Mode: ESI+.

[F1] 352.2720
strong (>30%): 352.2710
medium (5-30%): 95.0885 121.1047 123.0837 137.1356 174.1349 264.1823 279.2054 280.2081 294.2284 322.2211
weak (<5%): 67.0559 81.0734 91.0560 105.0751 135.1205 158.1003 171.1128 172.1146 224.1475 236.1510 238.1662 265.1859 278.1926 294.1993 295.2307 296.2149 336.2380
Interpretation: Best ion formula, uncertain: C17H38NO6+. The call may need more than this one scan. RT = 7.7 min

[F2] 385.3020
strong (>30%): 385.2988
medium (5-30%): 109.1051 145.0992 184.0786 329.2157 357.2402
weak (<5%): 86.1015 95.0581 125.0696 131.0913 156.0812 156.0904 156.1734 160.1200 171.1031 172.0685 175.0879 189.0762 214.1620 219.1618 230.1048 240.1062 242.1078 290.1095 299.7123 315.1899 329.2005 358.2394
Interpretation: By mass alone: 171.1031 C9H15O3+, 156.0812 C11H10N+. RT = 7.7 min

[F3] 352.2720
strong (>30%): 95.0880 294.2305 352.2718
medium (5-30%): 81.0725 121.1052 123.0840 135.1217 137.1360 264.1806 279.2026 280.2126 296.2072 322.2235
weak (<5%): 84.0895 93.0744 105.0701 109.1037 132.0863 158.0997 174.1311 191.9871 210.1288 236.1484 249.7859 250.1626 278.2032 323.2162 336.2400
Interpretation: Best ion formula, uncertain: C17H38NO6+. The call may need more than this one scan. RT = 7.7 min

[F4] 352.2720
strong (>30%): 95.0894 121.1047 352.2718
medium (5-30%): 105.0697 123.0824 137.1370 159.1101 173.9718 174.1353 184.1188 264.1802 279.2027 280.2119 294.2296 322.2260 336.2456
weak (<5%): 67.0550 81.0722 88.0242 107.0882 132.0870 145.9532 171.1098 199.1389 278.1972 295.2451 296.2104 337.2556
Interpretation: Best ion formula, uncertain: C17H38NO6+. The call may need more than this one scan. RT = 7.7 min

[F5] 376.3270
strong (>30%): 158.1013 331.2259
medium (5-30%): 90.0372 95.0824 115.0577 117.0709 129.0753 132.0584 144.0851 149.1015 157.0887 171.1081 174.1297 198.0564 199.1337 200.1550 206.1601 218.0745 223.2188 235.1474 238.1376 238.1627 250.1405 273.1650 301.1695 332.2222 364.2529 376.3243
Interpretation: By mass alone: 174.1297 C12H16N+, 117.0709 C9H9+. RT = 7.8 min

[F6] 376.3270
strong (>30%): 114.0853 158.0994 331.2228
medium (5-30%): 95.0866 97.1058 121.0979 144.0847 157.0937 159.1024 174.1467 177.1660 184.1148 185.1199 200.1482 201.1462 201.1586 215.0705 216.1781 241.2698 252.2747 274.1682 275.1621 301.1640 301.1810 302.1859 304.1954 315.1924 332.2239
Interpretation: By mass alone: 121.0979 C4H13N2O2+, 95.0866 C7H11+. RT = 7.8 min

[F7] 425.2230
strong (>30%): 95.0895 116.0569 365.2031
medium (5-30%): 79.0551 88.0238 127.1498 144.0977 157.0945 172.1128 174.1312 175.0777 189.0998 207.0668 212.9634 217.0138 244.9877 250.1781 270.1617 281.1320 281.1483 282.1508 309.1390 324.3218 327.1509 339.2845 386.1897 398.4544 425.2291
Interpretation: By mass alone: 172.1128 C12H14N+, 127.1498 C9H19+, 79.0551 C6H7+. RT = 8.0 min

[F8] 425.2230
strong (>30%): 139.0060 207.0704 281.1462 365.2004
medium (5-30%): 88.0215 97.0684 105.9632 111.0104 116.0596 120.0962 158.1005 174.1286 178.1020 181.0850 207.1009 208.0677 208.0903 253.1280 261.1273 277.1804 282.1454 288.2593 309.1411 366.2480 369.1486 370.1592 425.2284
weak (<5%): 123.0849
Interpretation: Neutral losses: C2H4O2 to 365.2004. By mass alone: 174.1286 C12H16N+. RT = 8.0 min

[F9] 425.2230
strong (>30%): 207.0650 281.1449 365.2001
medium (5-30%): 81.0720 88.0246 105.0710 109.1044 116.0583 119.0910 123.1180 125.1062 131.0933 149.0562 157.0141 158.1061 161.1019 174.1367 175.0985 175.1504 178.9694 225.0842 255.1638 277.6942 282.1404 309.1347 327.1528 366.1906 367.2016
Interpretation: Neutral losses: C2H4O2 to 365.2001. By mass alone: 123.1180 C9H15+, 105.0710 C8H9+. RT = 8.1 min

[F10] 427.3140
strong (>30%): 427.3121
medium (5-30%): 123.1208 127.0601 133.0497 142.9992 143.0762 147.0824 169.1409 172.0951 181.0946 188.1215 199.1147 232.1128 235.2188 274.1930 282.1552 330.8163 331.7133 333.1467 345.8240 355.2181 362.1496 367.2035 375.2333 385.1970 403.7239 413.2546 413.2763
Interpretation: By mass alone: 142.9992 C5H3O5+. RT = 8.1 min

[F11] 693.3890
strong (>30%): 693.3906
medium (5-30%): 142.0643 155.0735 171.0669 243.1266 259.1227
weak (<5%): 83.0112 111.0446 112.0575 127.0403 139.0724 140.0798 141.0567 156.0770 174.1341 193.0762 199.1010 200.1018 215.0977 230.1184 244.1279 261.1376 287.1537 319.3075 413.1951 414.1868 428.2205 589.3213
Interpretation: By mass alone: 127.0403 C6H7O3+. RT = 8.2 min

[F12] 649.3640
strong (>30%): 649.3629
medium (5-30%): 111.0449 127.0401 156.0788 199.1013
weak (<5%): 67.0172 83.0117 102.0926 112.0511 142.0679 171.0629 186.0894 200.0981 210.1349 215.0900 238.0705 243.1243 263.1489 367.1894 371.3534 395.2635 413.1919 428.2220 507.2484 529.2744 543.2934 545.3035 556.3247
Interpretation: By mass alone: 127.0401 C6H7O3+, 111.0449 C6H7O2+, 102.0926 C5H12NO+. RT = 8.2 min

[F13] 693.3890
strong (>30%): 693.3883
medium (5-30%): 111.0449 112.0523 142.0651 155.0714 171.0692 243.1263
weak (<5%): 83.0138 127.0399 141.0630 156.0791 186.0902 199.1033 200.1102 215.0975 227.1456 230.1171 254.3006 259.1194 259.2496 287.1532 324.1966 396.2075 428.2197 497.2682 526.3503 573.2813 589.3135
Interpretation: By mass alone: 155.0714 C8H11O3+, 127.0399 C6H7O3+, 111.0449 C6H7O2+, 83.0138 C4H3O2+. RT = 8.3 min

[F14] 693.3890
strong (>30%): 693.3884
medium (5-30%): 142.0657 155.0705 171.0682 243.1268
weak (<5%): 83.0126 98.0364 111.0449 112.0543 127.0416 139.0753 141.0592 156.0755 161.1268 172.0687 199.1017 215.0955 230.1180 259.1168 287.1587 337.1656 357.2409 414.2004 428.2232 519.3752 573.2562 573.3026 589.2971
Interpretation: By mass alone: 142.0657 C10H8N+, 111.0449 C6H7O2+, 83.0126 C4H3O2+. RT = 8.3 min

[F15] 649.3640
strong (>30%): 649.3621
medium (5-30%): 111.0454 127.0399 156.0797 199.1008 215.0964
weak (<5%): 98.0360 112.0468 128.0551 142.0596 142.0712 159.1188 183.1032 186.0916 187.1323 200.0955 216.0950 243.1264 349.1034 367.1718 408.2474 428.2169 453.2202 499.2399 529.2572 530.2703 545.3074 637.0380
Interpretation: By mass alone: 127.0399 C6H7O3+, 111.0454 C6H7O2+. RT = 8.3 min

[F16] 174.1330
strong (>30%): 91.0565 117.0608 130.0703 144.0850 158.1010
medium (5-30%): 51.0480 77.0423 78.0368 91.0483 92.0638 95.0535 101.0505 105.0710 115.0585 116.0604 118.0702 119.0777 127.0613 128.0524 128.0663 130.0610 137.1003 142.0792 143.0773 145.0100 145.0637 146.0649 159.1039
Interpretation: Neutral losses: C4H8 to 118.0702, C3H9N to 115.0585. RT = 8.5 min

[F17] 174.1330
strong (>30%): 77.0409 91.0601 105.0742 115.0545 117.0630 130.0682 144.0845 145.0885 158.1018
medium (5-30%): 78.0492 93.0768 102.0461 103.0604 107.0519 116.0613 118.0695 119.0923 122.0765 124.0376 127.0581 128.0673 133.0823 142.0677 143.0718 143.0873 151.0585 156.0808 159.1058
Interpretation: Neutral losses: C4H8 to 118.0695. RT = 8.6 min

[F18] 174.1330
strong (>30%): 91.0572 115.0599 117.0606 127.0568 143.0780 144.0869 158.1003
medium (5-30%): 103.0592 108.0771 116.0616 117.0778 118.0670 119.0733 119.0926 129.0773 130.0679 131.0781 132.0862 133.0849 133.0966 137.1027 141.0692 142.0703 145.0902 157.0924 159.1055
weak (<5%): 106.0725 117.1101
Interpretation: Neutral losses: C3H6 to 132.0862, C3H9N to 115.0599. RT = 8.7 min

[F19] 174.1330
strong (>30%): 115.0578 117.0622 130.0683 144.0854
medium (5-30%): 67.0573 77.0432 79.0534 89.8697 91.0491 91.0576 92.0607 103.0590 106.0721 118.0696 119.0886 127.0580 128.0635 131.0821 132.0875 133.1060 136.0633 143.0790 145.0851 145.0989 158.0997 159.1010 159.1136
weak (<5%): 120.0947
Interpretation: Neutral losses: C4H8 to 118.0696, C3H9N to 115.0578. RT = 8.7 min

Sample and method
Organism: Gaeumannomyces graminis
Acquired on: Xevo G2 Q-Tof
Preparation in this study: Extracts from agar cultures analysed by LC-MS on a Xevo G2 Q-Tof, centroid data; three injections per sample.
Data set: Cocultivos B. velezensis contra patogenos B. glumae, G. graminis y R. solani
